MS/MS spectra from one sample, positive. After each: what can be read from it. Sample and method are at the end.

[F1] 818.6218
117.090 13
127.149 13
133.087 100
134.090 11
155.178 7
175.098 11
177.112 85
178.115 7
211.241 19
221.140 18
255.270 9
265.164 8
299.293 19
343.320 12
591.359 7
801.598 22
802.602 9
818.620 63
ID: [M+NH4]+ of C41H84O14; a weak lead is CCCCCCCCCCCCCCCOCCOCCOCCOCCOCCOCCOCCOCCOCCOCCOCCOCCOCCO or something close to it. Likely class: Organooxygen compounds. Confidence 0.51. RT 9.7 min.
Peaks: m/z 117.090 C6H13O2+ | m/z 127.149 C9H19+ | m/z 133.087 C6H13O3+ | m/z 155.178 C11H23+ | m/z 175.098 C8H15O4+ | m/z 177.112 C8H17O4+ | m/z 211.241 C15H31+ | m/z 221.140 C10H21O5+ | m/z 255.270 C17H35O+ | m/z 265.164 C12H25O6+ | m/z 299.293 C19H39O2+ | m/z 343.320 C21H43O3+ | m/z 591.359 C26H55O14+ | m/z 801.598 C41H85O14+ loss of NH3 | m/z 818.620 precursor
Ranked candidates for C41H84O14 [M+NH4]+: CCCCCCCCCCCCCCCOCCOCCOCCOCCOCCOCCOCCOCCOCCOCCOCCOCCOCCO: 0.38 | other: 0.62

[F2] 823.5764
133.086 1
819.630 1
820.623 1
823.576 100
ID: Best ion formula, uncertain: C41H84NaO14+. This ion alone may not settle the call. RT 9.7 min.

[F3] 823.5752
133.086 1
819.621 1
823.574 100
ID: Ion C41H84NaO14+, likely [M+Na]+ of C41H84O14; structure open. Likely class: Organooxygen compounds. This ion alone may not settle the call. Confidence 0.84. RT 9.7 min.
Peaks: m/z 133.086 C6H13O3+ | m/z 823.574 precursor

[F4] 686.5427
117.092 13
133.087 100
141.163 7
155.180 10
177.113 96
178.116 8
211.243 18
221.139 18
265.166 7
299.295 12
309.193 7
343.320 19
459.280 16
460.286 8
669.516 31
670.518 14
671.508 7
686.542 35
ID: Ion C35H76NO11+, likely [M+NH4]+ of C35H72O11; structure open. This scan alone may not settle the call. Confidence 0.77. RT 9.8 min.
Peaks: m/z 117.092 C6H13O2+ | m/z 133.087 C6H13O3+ | m/z 141.163 C10H21+ | m/z 155.180 C11H23+ | m/z 177.113 C8H17O4+ | m/z 211.243 C15H31+ | m/z 221.139 C10H21O5+ | m/z 265.166 C12H25O6+ | m/z 299.295 C19H39O2+ | m/z 343.320 C21H43O3+ | m/z 459.280 C20H43O11+ | m/z 669.516 C35H73O11+ loss of NH3 | m/z 686.542 precursor
Ranked candidates for C35H72O11 [M+NH4]+: CCCCCCCCCCCCCCCOCCOCCOCCOCCOCCOCCOCCOCCOCCOCCO: 0.33 | other: 0.67

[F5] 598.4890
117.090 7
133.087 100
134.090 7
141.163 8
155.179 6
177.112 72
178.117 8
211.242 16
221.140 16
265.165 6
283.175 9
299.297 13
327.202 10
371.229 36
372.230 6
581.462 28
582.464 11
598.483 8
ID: [M+NH4]+ of C31H64O9; a weak lead is CCCCCCCCCCCCCCCOCCOCCOCCOCCOCCOCCOCCOCCO or something close to it. Likely class: Organooxygen compounds. Confidence 0.51. RT 9.8 min.
Peaks: m/z 117.090 C6H13O2+ | m/z 141.163 C10H21+ | m/z 155.179 C11H23+ | m/z 211.242 C15H31+ | m/z 265.165 C12H25O6+ | m/z 283.175 C12H27O7+ | m/z 299.297 C19H39O2+ | m/z 327.202 C14H31O8+ | m/z 371.229 C16H35O9+ | m/z 581.462 C31H65O9+ loss of NH3 | m/z 598.483 precursor
Ranked candidates for C31H64O9 [M+NH4]+: CCCCCCCCCCCCCCCOCCOCCOCCOCCOCCOCCOCCOCCO: 0.41 | other: 0.59

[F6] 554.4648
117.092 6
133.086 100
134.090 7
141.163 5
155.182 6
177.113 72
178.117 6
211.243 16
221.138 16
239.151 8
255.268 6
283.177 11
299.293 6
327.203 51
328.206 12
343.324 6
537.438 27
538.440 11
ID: [M+NH4]+ of C29H60O8; a weak lead is CCCCCCCCCCCCCCCOCCOCCOCCOCCOCCOCCOCCO or something close to it. Likely class: Organooxygen compounds. Confidence 0.55. RT 9.9 min.
Peaks: m/z 117.092 C6H13O2+ | m/z 141.163 C10H21+ | m/z 211.243 C15H31+ | m/z 255.268 C17H35O+ | m/z 283.177 C12H27O7+ | m/z 299.293 C19H39O2+ | m/z 327.203 C14H31O8+ | m/z 537.438 C29H61O8+ loss of NH3
Ranked candidates for C29H60O8 [M+NH4]+: CCCCCCCCCCCCCCCOCCOCCOCCOCCOCCOCCOCCO: 0.55 | other: 0.45

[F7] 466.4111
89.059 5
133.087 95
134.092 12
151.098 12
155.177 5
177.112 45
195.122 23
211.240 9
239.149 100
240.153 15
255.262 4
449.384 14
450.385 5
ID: [M+NH4]+ of C25H52O6; a weak lead is CCCCCCCCCCCCCCCOCCOCCOCCOCCOCCO or something close to it. Likely class: Organooxygen compounds. Confidence 0.54. RT 10.0 min.
Peaks: m/z 151.098 C6H15O4+ | m/z 195.122 C8H19O5+ | m/z 211.240 C15H31+ | m/z 239.149 C10H23O6+ | m/z 449.384 C25H53O6+ loss of NH3
Ranked candidates for C25H52O6 [M+NH4]+: CCCCCCCCCCCCCCCOCCOCCOCCOCCOCCO: 0.54 | other: 0.46

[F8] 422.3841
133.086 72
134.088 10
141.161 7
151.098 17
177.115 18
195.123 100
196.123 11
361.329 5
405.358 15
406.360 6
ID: [M+NH4]+ of C23H48O5; a weak lead is 2-[2-[2-(2-pentadecoxyethoxy)ethoxy]ethoxy]ethanol, CCCCCCCCCCCCCCCOCCOCCOCCOCCO or something close to it. Likely class: Organooxygen compounds. Confidence 0.69. RT 10.0 min.
Peaks: m/z 151.098 C6H15O4+ | m/z 195.123 C8H19O5+ | m/z 361.329 C21H45O4+ loss of C2H7NO | m/z 405.358 C23H49O5+ loss of NH3
Ranked candidates for C23H48O5 [M+NH4]+: 2-[2-[2-(2-pentadecoxyethoxy)ethoxy]ethoxy]ethanol, CCCCCCCCCCCCCCCOCCOCCOCCOCCO: 0.69 | other: 0.31

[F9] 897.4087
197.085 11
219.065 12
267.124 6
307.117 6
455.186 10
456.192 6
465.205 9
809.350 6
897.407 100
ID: Ion C42H66NaO19+, likely [M+Na]+ of C42H66O19; structure open. Likely class: Organooxygen compounds. Confidence 0.89. RT 10.2 min.
Peaks: m/z 267.124 C14H19O5+ | m/z 897.407 precursor
Ranked candidates for C42H66O19 [M+Na]+: CC(=O)OC1C(OC(=O)C(C)C)C(COC(=O)C(C)C)OC1(COC(=O)C(C)C)OC1OC(COC(=O)C(C)C)C(OC(=O)C(C)C)C(OC(=O)C(C)C)C1OC(=O)C(C)C: 0.13 | CC(=O)OCC1OC(OC2OC(COC(=O)C(C)C)C(OC(=O)C(C)C)C(OC(=O)C(C)C)C2OC(=O)C(C)C)C(OC(=O)C(C)C)C(OC(=O)C(C)C)C1OC(=O)C(C)C: 0.05 | CC(=O)OC1C(COC(=O)C(C)C)OC(OC2OC(COC(=O)C(C)C)C(OC(=O)C(C)C)C(OC(=O)C(C)C)C2OC(=O)C(C)C)C(OC(=O)C(C)C)C1OC(=O)C(C)C: 0.05 | CC(=O)OCC1OC(OC2(COC(=O)C(C)C)OC(COC(=O)C(C)C)C(OC(=O)C(C)C)C2OC(=O)C(C)C)C(OC(=O)C(C)C)C(OC(=O)C(C)C)C1OC(=O)C(C)C (in silico): 0.03 | other: 0.74

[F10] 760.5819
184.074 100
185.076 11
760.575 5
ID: Likely the lipid PC 34:1 (C42H82NO8P, [M+H]+). Confidence 0.87. RT 10.2 min.

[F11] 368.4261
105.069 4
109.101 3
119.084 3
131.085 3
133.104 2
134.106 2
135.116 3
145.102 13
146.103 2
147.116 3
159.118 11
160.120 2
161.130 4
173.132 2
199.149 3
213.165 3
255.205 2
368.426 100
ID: Tentative formulas, best first: C25H54N+ 0.40. RT 10.4 min.

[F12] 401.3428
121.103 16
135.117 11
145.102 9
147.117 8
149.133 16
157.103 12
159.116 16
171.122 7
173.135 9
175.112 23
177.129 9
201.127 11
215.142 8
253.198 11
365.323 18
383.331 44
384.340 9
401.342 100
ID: [M+H]+ of C27H44O2; best candidate, uncertain: 7-Oxocholesterol, CC(C)CCCC(C)C1CCC2C3C(=O)C=C4CC(O)CCC4(C)C3CCC12C. Likely class: Steroids and steroid derivatives. Confidence 0.59. RT 10.7 min.
Peaks: m/z 121.103 C9H13+ | m/z 135.117 C10H15+ | m/z 145.102 C11H13+ | m/z 147.117 C11H15+ | m/z 149.133 C11H17+ | m/z 159.116 C12H15+ | m/z 175.112 C12H15O+ | m/z 177.129 C12H17O+ | m/z 201.127 C14H17O+ | m/z 215.142 C15H19O+ loss of C12H26O | m/z 365.323 C27H41+ loss of 2 H2O | m/z 383.331 C27H43O+ loss of H2O | m/z 401.342 precursor
Ranked candidates for C27H44O2 [M+H]+: 7-Oxocholesterol, CC(C)CCCC(C)C1CCC2C3C(=O)C=C4CC(O)CCC4(C)C3CCC12C: 0.59 | alfacalcidol, C=C1C(=CC=C2CCCC3(C)C2CCC3C(C)CCCC(C)C)CC(O)CC1O: 0.06 | Colestolone, CC(C)CCCC(C)C1CC(=O)C2=C3CCC4CC(O)CCC4(C)C3CCC21C: 0.05 | CCCCCCCCC1CCC2C3C(=O)C=C4CC(O)CCC4(C)C3CCC12C: 0.04 | other: 0.26

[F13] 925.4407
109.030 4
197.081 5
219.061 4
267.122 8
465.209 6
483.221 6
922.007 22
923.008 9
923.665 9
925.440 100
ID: Best ion formula, uncertain: C44H70NaO19+. This scan alone may not settle the call. RT 10.7 min.

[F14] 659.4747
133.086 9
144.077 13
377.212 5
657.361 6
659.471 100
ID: [M+Na]+ of C34H68O10; a weak lead is CCCCCCCCCCCCCCCCCC(=O)OCCOCCOCCOCCOCCOCCOCCOCCO or something close to it. This scan alone may not settle the call. Confidence 0.58. RT 10.7 min.
Peaks: m/z 377.212 C16H34NaO8+ | m/z 659.471 precursor
Ranked candidates for C34H68O10 [M+Na]+: CCCCCCCCCCCCCCCCCC(=O)OCCOCCOCCOCCOCCOCCOCCOCCO: 0.58 | other: 0.42

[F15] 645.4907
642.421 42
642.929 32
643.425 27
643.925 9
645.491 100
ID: Best ion formula, uncertain: C34H70NaO9+. This ion alone may not settle the call. Some main peaks are unassigned, so the spectrum may be mixed. RT 10.7 min.

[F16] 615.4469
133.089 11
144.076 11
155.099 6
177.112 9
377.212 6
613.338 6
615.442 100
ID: The ion is C32H64NaO9+. This ion alone may not settle the call. RT 10.7 min.

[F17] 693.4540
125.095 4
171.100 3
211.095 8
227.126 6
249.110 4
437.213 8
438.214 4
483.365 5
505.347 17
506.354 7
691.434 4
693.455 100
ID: Best ion formula, uncertain: C37H66NaO10+. RT 10.8 min.
Peaks: m/z 437.213 C21H34NaO8+ | m/z 693.455 precursor

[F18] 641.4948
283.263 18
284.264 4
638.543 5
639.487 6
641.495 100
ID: Ion C35H70NaO8+, likely [M+Na]+ of C35H70O8; structure open. Likely class: Fatty Acyls. Confidence 0.71. RT 12.2 min.
Peaks: m/z 283.263 C18H35O2+ | m/z 641.495 precursor
Ranked candidates for C35H70O8 [M+Na]+: CCCCCCCCCCCCCCCC(=O)OCCOCCOCCOCCOCCOCCOCCCCCCC: 0.46 | other: 0.54

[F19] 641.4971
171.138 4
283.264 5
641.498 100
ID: Best ion formula, uncertain: C35H70NaO8+. This scan alone may not settle the call. Confidence 0.70. RT 12.3 min.
Peaks: m/z 171.138 C10H19O2+ | m/z 283.264 C18H35O2+ | m/z 641.498 precursor
Ranked candidates for C35H70O8 [M+Na]+: CCCCCCCCCCCCCCCC(=O)OCCOCCOCCOCCOCCOCCOCCCCCCC: 0.29 | other: 0.71

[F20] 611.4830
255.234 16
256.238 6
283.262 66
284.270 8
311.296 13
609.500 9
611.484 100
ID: Best ion formula, uncertain: C34H68NaO7+. Confidence 0.66. RT 12.6 min.
Peaks: m/z 255.234 C16H31O2+ | m/z 283.262 C18H35O2+ | m/z 311.296 C20H39O2+ | m/z 611.484 precursor
Ranked candidates for C34H68O7 [M+Na]+: CCCCCCCCCCCCCCCC(=O)OCCOCCOCCOCCOCCOCCCCCCCC: 0.18 | CCCCCCCCCCCCCCCCCC(=O)OCCOCCOCCOCCOCCOCCCCCC: 0.12 | other: 0.70

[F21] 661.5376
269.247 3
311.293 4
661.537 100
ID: Best ion formula, uncertain: C41H73O6+. This ion alone may not settle the call. Confidence 0.59. RT 13.9 min.
Peaks: m/z 269.247 C17H33O2+ | m/z 311.293 C20H39O2+ | m/z 661.537 precursor

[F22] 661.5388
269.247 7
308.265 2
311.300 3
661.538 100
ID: Best ion formula, uncertain: C41H73O6+. This ion alone may not settle the call. Confidence 0.67. RT 13.9 min.
Peaks: m/z 269.247 C17H33O2+ | m/z 661.538 precursor

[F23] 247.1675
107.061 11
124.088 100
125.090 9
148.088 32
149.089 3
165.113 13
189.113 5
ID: Best ion formula, uncertain: C12H19N6+. Confidence 0.74. RT 14.2 min.
Peaks: m/z 107.061 C6H7N2+ loss of C6H12N4 | m/z 124.088 C6H10N3+ loss of C6H9N3 | m/z 148.088 C8H10N3+ loss of C4H9N3 | m/z 165.113 C8H13N4+ loss of C4H6N2 | m/z 189.113 C10H13N4+ loss of C2H6N2

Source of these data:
Species named by the depositors: Homo sapiens
Mass spectrometer: maXis
Sample metadata: material: child mattress dust; health: asthma
Project: Mattress Dust
Tags: asthma
